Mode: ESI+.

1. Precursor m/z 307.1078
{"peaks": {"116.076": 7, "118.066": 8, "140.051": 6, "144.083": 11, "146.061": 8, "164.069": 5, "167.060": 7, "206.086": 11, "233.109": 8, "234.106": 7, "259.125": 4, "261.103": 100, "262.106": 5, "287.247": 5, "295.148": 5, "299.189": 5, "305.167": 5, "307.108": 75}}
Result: C18H15N2O3+; most likely C18H14N2O3 as [M+H]+. No structure assigned. This scan alone may not settle the call. Confidence 0.71. Retention time: 149 s.
Peaks: m/z 307.108 C18H15N2O3+ precursor | m/z 261.103 C17H13N2O+ loss of CH2O2 | m/z 167.060 C11H7N2+

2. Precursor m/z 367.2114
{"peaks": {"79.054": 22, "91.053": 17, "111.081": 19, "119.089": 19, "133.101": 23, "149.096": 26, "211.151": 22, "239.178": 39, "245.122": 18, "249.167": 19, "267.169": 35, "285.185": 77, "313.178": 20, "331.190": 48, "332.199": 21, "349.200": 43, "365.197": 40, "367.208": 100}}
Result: Losses from the precursor: H2O to 349.200, 2 H2O to 331.190. Fragments with one fitting formula: 133.101 C10H13+, 111.081 C7H11O+, 79.054 C6H7+. Retention time: 156 s.

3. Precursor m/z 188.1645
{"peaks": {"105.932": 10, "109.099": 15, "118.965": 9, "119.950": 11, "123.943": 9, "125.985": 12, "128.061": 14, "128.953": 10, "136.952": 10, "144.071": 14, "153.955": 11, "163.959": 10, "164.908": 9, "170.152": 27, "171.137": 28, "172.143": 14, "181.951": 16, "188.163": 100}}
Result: The ion is C10H22NO2+. Retention time: 165 s.

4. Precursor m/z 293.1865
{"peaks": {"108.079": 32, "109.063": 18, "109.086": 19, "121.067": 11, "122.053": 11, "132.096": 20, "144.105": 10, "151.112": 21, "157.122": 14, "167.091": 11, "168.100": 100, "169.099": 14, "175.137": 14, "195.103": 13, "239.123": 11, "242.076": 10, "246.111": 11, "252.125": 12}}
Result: The ion is C16H25N2O3+. This scan alone may not settle the call. Much of the strong signal is not assigned to this ion. Retention time: 168 s.

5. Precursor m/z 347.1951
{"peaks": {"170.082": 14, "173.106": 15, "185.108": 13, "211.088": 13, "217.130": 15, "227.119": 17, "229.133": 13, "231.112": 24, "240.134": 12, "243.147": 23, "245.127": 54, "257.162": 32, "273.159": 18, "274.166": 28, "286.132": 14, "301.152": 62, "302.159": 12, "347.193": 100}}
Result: Best ion formula, uncertain: C14H27N4O6+. This spectrum alone may not be enough to confirm it. Confidence 0.65. Retention time: 170 s.
Peaks: m/z 347.193 C14H27N4O6+ precursor | m/z 274.166 C13H24NO5+ loss of CH3N3O | m/z 240.134 C11H18N3O3+ | m/z 231.112 C13H15N2O2+ | m/z 217.130 C8H17N4O3+ | m/z 185.108 C12H13N2+ | m/z 170.082 C8H12NO3+
Ranked candidates for C14H26N4O6 [M+H]+: Asn-Thr-Leu, CC(C)CC(NC(=O)C(NC(=O)C(N)CC(N)=O)C(C)O)C(=O)O 11% | Asn-Thr-Ile, CCC(C)C(NC(=O)C(NC(=O)C(N)CC(N)=O)C(C)O)C(=O)O 3% | other 86%

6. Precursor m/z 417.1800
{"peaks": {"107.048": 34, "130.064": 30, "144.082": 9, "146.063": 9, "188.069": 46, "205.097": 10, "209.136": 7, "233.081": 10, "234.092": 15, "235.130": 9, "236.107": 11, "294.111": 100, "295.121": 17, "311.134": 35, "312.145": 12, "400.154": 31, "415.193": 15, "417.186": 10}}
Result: C25H25N2O4+; most likely C25H24N2O4 as [M+H]+. No structure assigned. Confidence 0.89. Retention time: 170 s.
Peaks: m/z 417.186 C25H25N2O4+ precursor | m/z 400.154 C25H22NO4+ loss of NH3 | m/z 312.145 C18H20N2O3+• | m/z 295.121 C21H15N2+ | m/z 294.111 C18H16NO3+ | m/z 236.107 C16H14NO+ | m/z 234.092 C16H12NO+ | m/z 233.081 C13H13O4+ | m/z 205.097 C11H13N2O2+ | m/z 144.082 C10H10N+ | m/z 130.064 C9H8N+ | m/z 107.048 C7H7O+

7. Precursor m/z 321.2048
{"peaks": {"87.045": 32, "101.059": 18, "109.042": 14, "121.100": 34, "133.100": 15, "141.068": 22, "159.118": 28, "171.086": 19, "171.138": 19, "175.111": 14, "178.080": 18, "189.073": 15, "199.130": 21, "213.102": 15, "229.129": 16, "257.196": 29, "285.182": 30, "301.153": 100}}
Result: Best ion formula, uncertain: C19H29O4+. Much of the strong signal is not assigned to this ion. Retention time: 173 s.

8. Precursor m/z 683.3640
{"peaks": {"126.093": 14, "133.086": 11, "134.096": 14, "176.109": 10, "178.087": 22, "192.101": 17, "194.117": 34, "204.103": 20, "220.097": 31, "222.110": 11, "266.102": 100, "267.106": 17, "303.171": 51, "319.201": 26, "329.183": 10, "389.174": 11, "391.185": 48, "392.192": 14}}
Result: Fragments with one fitting formula: 134.096 C9H12N+, 133.086 C6H13O3+. Retention time: 175 s.

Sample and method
Organism or sample type: Homo sapiens
Acquired on: maXis
Study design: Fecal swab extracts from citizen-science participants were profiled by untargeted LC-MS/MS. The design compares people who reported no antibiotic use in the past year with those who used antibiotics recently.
Extract: 90% ethanol
Method: RP C18 LC-MS/MS positive, maXis qTOF
Material: feces (swab extract)
Dataset: AMG 500 antibiotics 09222016
MassIVE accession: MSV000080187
